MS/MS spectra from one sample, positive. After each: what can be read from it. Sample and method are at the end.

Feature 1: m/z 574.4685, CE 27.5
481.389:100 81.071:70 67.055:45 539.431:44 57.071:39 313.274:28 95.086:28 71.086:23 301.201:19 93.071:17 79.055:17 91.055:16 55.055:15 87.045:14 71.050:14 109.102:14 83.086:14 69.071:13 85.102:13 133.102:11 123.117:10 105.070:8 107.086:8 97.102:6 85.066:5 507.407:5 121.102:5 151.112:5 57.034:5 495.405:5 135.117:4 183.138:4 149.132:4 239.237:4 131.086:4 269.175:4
Best ion formula, uncertain: C32H64NO7+.
Peak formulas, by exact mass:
  55.055: C4H7+
  57.034: C3H5O+
  57.071: C4H9+
  67.055: C5H7+
  69.071: C5H9+
  71.050: C4H7O+
  71.086: C5H11+
  79.055: C6H7+
  81.071: C6H9+
  83.086: C6H11+
  85.066: C5H9O+
  85.102: C6H13+
  87.045: C4H7O2+
  91.055: C7H7+
  93.071: C7H9+
  95.086: C7H11+
  97.102: C7H13+
  105.070: C8H9+
  107.086: C8H11+
  109.102: C8H13+
  121.102: C9H13+
  123.117: C9H15+
  133.102: C10H13+
  151.112: C10H15O+
  301.201: C16H29O5+
  313.274: C19H37O3+
  481.389: C29H53O5+
  495.405: C30H55O5+
  507.407: C31H55O5+
  539.431: C32H59O6+

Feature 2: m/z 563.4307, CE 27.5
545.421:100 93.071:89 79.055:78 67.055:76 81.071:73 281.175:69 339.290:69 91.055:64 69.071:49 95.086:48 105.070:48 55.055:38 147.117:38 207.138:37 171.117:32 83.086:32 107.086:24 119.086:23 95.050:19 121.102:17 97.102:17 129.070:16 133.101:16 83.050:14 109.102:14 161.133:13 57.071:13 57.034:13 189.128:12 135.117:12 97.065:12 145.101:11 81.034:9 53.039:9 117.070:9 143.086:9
Ion C34H59O6+, likely [M+H]+ of C34H58O6; structure open.
Peak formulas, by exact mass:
  53.039: C4H5+
  55.055: C4H7+
  57.034: C3H5O+
  57.071: C4H9+
  67.055: C5H7+
  69.071: C5H9+
  79.055: C6H7+
  81.034: C5H5O+
  81.071: C6H9+
  83.050: C5H7O+
  83.086: C6H11+
  91.055: C7H7+
  93.071: C7H9+
  95.050: C6H7O+
  95.086: C7H11+
  97.065: C6H9O+
  97.102: C7H13+
  105.070: C8H9+
  107.086: C8H11+
  109.102: C8H13+
  117.070: C9H9+
  119.086: C9H11+
  121.102: C9H13+
  129.070: C10H9+
  133.101: C10H13+
  135.117: C10H15+
  143.086: C11H11+
  145.101: C11H13+
  147.117: C11H15+
  161.133: C12H17+
  171.117: C13H15+
  189.128: C13H17O+
  207.138: C13H19O2+
  281.175: C16H25O4+
  339.290: C21H39O3+
  545.421: C34H57O5+

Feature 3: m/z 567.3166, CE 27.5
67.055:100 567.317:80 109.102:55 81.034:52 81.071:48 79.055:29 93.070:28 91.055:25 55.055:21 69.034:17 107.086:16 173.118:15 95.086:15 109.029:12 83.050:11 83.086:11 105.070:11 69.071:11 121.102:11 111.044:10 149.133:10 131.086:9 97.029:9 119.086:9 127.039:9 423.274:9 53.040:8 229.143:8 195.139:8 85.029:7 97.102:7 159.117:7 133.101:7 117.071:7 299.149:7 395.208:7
Best ion formula, uncertain: C30H47O10+.
Peak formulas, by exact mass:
  53.040: C4H5+
  55.055: C4H7+
  67.055: C5H7+
  69.034: C4H5O+
  69.071: C5H9+
  79.055: C6H7+
  81.034: C5H5O+
  81.071: C6H9+
  83.050: C5H7O+
  83.086: C6H11+
  85.029: C4H5O2+
  91.055: C7H7+
  93.070: C7H9+
  95.086: C7H11+
  97.029: C5H5O2+
  97.102: C7H13+
  105.070: C8H9+
  107.086: C8H11+
  109.029: C6H5O2+
  109.102: C8H13+
  111.044: C6H7O2+
  117.071: C9H9+
  119.086: C9H11+
  121.102: C9H13+
  127.039: C6H7O3+
  131.086: C10H11+
  133.101: C10H13+
  149.133: C11H17+
  159.117: C12H15+
  173.118: C9H17O3+
  195.139: C12H19O2+
  229.143: C12H21O4+
  299.149: C15H23O6+
  395.208: C21H31O7+
  423.274: C24H39O6+
  567.317: precursor

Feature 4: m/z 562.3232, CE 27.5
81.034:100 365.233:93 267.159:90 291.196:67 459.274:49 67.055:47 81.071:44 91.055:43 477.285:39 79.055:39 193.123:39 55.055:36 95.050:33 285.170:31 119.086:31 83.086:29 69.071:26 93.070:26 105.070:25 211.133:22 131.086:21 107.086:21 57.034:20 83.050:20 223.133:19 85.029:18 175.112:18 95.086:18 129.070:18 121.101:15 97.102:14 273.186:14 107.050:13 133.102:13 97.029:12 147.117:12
Ion C27H48NO11+, likely [M+NH4]+ of C27H44O11; structure open.
Peak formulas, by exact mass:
  55.055: C4H7+
  57.034: C3H5O+
  67.055: C5H7+
  69.071: C5H9+
  79.055: C6H7+
  81.034: C5H5O+
  81.071: C6H9+
  83.050: C5H7O+
  83.086: C6H11+
  85.029: C4H5O2+
  91.055: C7H7+
  93.070: C7H9+
  95.050: C6H7O+
  95.086: C7H11+
  97.029: C5H5O2+
  97.102: C7H13+
  105.070: C8H9+
  107.050: C7H7O+
  107.086: C8H11+
  119.086: C9H11+
  121.101: C9H13+
  129.070: C10H9+
  131.086: C10H11+
  133.102: C10H13+
  147.117: C11H15+
  175.112: C12H15O+
  193.123: C12H17O2+
  211.133: C12H19O3+
  223.133: C13H19O3+
  267.159: C15H23O4+
  273.186: C18H25O2+
  285.170: C15H25O5+
  291.196: C18H27O3+
  365.233: C21H33O5+

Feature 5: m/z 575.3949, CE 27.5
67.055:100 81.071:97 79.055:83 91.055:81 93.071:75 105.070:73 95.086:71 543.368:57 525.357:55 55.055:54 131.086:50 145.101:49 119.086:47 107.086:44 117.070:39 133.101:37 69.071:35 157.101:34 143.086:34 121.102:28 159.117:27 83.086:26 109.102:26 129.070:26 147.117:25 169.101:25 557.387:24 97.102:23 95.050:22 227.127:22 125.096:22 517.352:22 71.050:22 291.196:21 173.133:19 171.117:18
Ion C34H55O7+, likely [M+H]+ of C34H54O7; structure open.
Peak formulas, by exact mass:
  55.055: C4H7+
  67.055: C5H7+
  69.071: C5H9+
  71.050: C4H7O+
  79.055: C6H7+
  81.071: C6H9+
  83.086: C6H11+
  91.055: C7H7+
  93.071: C7H9+
  95.050: C6H7O+
  95.086: C7H11+
  97.102: C7H13+
  105.070: C8H9+
  107.086: C8H11+
  109.102: C8H13+
  117.070: C9H9+
  119.086: C9H11+
  121.102: C9H13+
  125.096: C8H13O+
  129.070: C10H9+
  131.086: C10H11+
  133.101: C10H13+
  143.086: C11H11+
  145.101: C11H13+
  147.117: C11H15+
  157.101: C12H13+
  159.117: C12H15+
  169.101: C13H13+
  171.117: C13H15+
  173.133: C13H17+
  291.196: C18H27O3+
  517.352: C31H49O6+
  525.357: C33H49O5+
  543.368: C33H51O6+

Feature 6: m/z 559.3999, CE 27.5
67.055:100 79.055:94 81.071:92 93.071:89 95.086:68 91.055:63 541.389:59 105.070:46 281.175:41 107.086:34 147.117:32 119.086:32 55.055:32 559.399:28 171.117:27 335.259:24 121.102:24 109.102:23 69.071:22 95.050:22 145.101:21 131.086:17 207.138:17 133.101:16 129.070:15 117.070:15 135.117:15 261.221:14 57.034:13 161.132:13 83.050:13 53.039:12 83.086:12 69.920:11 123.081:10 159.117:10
Best ion formula, uncertain: C34H55O6+.
Peak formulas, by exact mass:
  53.039: C4H5+
  55.055: C4H7+
  57.034: C3H5O+
  67.055: C5H7+
  69.071: C5H9+
  79.055: C6H7+
  81.071: C6H9+
  83.050: C5H7O+
  83.086: C6H11+
  91.055: C7H7+
  93.071: C7H9+
  95.050: C6H7O+
  95.086: C7H11+
  105.070: C8H9+
  107.086: C8H11+
  109.102: C8H13+
  117.070: C9H9+
  119.086: C9H11+
  121.102: C9H13+
  123.081: C8H11O+
  129.070: C10H9+
  131.086: C10H11+
  133.101: C10H13+
  135.117: C10H15+
  145.101: C11H13+
  147.117: C11H15+
  159.117: C12H15+
  161.132: C12H17+
  171.117: C13H15+
  207.138: C13H19O2+
  261.221: C18H29O+
  281.175: C16H25O4+
  335.259: C21H35O3+
  541.389: C34H53O5+
  559.399: precursor

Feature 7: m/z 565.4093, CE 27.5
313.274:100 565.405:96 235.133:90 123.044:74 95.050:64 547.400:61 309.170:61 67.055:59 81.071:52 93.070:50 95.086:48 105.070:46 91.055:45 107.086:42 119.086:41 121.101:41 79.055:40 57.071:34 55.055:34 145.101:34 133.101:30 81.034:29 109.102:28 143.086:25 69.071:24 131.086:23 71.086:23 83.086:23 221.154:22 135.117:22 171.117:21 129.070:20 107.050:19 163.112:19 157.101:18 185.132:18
Neutral losses: H2O to 547.400. Low-mass fragments fit 171.117 C13H15+, 163.112 C11H15O+, 157.101 C12H13+, 145.101 C11H13+, 143.086 C11H11+, 135.117 C10H15+, 133.101 C10H13+, 131.086 C10H11+, 129.070 C10H9+, 123.044 C7H7O2+, 121.101 C9H13+, 119.086 C9H11+, 109.102 C8H13+, 107.086 C8H11+, 107.050 C7H7O+, 105.070 C8H9+, 95.086 C7H11+, 95.050 C6H7O+, 93.070 C7H9+, 91.055 C7H7+.

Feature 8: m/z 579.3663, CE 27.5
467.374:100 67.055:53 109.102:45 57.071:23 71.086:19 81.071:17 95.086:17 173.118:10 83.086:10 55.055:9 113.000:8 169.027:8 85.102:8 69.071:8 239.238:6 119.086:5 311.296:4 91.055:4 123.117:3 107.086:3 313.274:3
Low-mass fragments fit 173.118 C9H17O3+, 109.102 C8H13+, 95.086 C7H11+, 85.102 C6H13+, 83.086 C6H11+.

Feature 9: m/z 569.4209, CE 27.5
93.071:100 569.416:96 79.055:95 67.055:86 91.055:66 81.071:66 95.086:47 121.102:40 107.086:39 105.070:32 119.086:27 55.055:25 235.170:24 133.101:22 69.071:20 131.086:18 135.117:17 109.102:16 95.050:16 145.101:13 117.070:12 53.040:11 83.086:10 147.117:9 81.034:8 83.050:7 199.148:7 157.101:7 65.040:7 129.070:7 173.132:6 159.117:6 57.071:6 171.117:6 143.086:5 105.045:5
Low-mass fragments fit 171.117 C13H15+, 159.117 C12H15+, 157.101 C12H13+, 147.117 C11H15+, 145.101 C11H13+, 143.086 C11H11+, 135.117 C10H15+, 133.101 C10H13+, 131.086 C10H11+, 129.070 C10H9+, 121.102 C9H13+, 119.086 C9H11+, 117.070 C9H9+, 109.102 C8H13+, 107.086 C8H11+, 105.070 C8H9+, 95.086 C7H11+, 95.050 C6H7O+, 93.071 C7H9+, 91.055 C7H7+, 83.086 C6H11+.

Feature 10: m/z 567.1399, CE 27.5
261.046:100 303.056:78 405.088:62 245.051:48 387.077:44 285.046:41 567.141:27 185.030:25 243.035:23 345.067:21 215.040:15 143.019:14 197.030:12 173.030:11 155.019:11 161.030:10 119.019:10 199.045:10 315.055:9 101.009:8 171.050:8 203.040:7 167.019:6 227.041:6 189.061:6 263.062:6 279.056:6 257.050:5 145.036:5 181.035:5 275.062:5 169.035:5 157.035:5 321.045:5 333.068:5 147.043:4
Neutral losses: C6H10O5 to 405.088, C6H12O6 to 387.077, C12H20O10 to 243.035.

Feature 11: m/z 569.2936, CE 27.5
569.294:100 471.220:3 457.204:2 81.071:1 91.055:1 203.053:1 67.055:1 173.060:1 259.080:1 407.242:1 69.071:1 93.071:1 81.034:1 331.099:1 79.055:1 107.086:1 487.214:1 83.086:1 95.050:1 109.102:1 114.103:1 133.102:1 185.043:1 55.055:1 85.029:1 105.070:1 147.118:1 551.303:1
Neutral losses: C6H10O5 to 407.242. Low-mass fragments fit 133.102 C10H13+, 114.103 C5H12N3+, 109.102 C8H13+, 107.086 C8H11+, 105.070 C8H9+, 95.050 C6H7O+, 91.055 C7H7+, 85.029 C4H5O2+, 79.055 C6H7+.

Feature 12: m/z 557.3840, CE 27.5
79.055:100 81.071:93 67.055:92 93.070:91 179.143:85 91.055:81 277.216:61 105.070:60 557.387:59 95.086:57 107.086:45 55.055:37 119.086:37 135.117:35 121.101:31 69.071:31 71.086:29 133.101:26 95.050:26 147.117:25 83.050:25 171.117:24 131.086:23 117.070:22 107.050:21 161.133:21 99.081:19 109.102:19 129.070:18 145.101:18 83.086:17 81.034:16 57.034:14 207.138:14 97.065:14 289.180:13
Low-mass fragments fit 171.117 C13H15+, 161.133 C12H17+, 147.117 C11H15+, 145.101 C11H13+, 135.117 C10H15+, 133.101 C10H13+, 131.086 C10H11+, 129.070 C10H9+, 121.101 C9H13+, 119.086 C9H11+, 117.070 C9H9+, 109.102 C8H13+, 107.086 C8H11+, 107.050 C7H7O+, 105.070 C8H9+, 99.081 C6H11O+, 97.065 C6H9O+, 95.086 C7H11+, 95.050 C6H7O+, 93.070 C7H9+, 91.055 C7H7+.

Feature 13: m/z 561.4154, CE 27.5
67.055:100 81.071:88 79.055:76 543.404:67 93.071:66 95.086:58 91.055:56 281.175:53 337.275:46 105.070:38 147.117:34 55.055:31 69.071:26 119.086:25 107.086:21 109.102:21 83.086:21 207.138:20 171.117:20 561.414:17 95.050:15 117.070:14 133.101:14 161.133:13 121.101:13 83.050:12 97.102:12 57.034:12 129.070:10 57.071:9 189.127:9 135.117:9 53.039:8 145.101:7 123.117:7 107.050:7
Best ion formula, uncertain: C34H57O6+.
Peak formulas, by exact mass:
  53.039: C4H5+
  55.055: C4H7+
  57.034: C3H5O+
  57.071: C4H9+
  67.055: C5H7+
  69.071: C5H9+
  79.055: C6H7+
  81.071: C6H9+
  83.050: C5H7O+
  83.086: C6H11+
  91.055: C7H7+
  93.071: C7H9+
  95.050: C6H7O+
  95.086: C7H11+
  97.102: C7H13+
  105.070: C8H9+
  107.050: C7H7O+
  107.086: C8H11+
  109.102: C8H13+
  117.070: C9H9+
  119.086: C9H11+
  121.101: C9H13+
  123.117: C9H15+
  129.070: C10H9+
  133.101: C10H13+
  135.117: C10H15+
  145.101: C11H13+
  147.117: C11H15+
  161.133: C12H17+
  171.117: C13H15+
  189.127: C13H17O+
  207.138: C13H19O2+
  281.175: C16H25O4+
  337.275: C21H37O3+
  543.404: C34H55O5+
  561.414: precursor

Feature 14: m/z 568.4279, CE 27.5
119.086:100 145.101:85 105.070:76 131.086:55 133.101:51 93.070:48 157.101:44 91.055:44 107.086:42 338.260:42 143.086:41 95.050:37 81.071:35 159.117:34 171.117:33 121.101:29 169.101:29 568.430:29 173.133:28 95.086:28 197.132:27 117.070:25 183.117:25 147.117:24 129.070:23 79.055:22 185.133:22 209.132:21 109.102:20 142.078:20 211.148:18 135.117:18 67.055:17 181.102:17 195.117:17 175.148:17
Formula candidates: C36H59NO2P+ (96% of fragment height). Low-mass fragments fit 173.133 C13H17+, 171.117 C13H15+, 169.101 C13H13+, 159.117 C12H15+, 157.101 C12H13+, 147.117 C11H15+, 145.101 C11H13+, 143.086 C11H11+, 135.117 C10H15+, 133.101 C10H13+, 131.086 C10H11+, 129.070 C10H9+, 121.101 C9H13+, 119.086 C9H11+, 117.070 C9H9+, 109.102 C8H13+, 107.086 C8H11+, 105.070 C8H9+, 95.086 C7H11+, 95.050 C6H7O+, 93.070 C7H9+, 91.055 C7H7+.

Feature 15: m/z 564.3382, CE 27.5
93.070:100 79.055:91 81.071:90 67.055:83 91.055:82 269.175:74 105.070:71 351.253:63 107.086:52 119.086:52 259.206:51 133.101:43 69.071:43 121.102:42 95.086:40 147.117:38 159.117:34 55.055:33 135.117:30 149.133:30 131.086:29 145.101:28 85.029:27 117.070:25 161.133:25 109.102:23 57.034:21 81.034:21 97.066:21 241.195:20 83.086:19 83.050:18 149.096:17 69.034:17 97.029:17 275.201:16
Ion C27H50NO11+, likely [M+NH4]+ of C27H46O11; structure open.
Peak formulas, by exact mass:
  55.055: C4H7+
  57.034: C3H5O+
  67.055: C5H7+
  69.034: C4H5O+
  69.071: C5H9+
  79.055: C6H7+
  81.034: C5H5O+
  81.071: C6H9+
  83.050: C5H7O+
  83.086: C6H11+
  85.029: C4H5O2+
  91.055: C7H7+
  93.070: C7H9+
  95.086: C7H11+
  97.029: C5H5O2+
  97.066: C6H9O+
  105.070: C8H9+
  107.086: C8H11+
  109.102: C8H13+
  117.070: C9H9+
  119.086: C9H11+
  121.102: C9H13+
  131.086: C10H11+
  133.101: C10H13+
  135.117: C10H15+
  145.101: C11H13+
  147.117: C11H15+
  149.096: C10H13O+
  149.133: C11H17+
  159.117: C12H15+
  161.133: C12H17+
  241.195: C18H25+
  259.206: C18H27O+
  269.175: C15H25O4+
  275.201: C18H27O2+
  351.253: C21H35O4+

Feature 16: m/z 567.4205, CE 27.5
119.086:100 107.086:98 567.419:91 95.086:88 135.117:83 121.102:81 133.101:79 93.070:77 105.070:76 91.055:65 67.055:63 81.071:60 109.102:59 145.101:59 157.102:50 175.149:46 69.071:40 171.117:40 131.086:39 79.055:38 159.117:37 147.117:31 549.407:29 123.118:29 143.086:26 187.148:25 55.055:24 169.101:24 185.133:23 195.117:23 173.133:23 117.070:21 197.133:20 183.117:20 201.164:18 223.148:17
Ion C40H55O2+, likely [M+H]+ of C40H54O2; structure open. Class: Prenol lipids.
Peak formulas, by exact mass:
  55.055: C4H7+
  67.055: C5H7+
  69.071: C5H9+
  79.055: C6H7+
  81.071: C6H9+
  91.055: C7H7+
  93.070: C7H9+
  95.086: C7H11+
  105.070: C8H9+
  107.086: C8H11+
  109.102: C8H13+
  117.070: C9H9+
  119.086: C9H11+
  121.102: C9H13+
  123.118: C9H15+
  131.086: C10H11+
  133.101: C10H13+
  135.117: C10H15+
  143.086: C11H11+
  145.101: C11H13+
  147.117: C11H15+
  157.102: C12H13+
  159.117: C12H15+
  169.101: C13H13+
  171.117: C13H15+
  173.133: C13H17+
  175.149: C13H19+
  183.117: C14H15+
  185.133: C14H17+
  187.148: C14H19+
  195.117: C15H15+
  197.133: C15H17+
  201.164: C15H21+
  223.148: C17H19+
  567.419: precursor

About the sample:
Species named by the depositors: Saraca dives
Mass spectrometer: Q Exactive
Data set: Reference metabolome of Saraca dives, several tissues, redundant spectra removed
